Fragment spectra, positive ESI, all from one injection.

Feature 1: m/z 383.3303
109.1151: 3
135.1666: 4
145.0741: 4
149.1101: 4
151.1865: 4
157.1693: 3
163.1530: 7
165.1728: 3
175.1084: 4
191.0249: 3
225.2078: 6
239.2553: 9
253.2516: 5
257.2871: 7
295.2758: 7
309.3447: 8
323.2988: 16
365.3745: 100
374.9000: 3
The ion is C27H43O+. A better scan would help confirm this. Some main peaks are unassigned, so the spectrum may be mixed. Retention time: 33.0 min.

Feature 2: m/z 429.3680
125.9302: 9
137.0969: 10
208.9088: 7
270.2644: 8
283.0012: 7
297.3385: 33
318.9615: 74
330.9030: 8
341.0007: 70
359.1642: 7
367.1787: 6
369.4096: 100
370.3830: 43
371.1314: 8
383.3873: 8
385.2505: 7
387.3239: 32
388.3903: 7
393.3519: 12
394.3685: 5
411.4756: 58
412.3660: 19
Likely siloxane background ion. A better scan would help confirm this. Retention time: 33.3 min.

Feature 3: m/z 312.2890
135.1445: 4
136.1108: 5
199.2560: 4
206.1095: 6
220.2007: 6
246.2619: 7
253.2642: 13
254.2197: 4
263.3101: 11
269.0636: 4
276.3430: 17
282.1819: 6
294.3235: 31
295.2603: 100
Best ion formula, uncertain: C19H38NO2+. Retention time: 33.6 min.

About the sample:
Organism or sample type: Papio anubis
MS platform: LTQ Orbitrap Velos (Thermo Scientific)
This injection: material: fetal cardiac tissue
Dataset: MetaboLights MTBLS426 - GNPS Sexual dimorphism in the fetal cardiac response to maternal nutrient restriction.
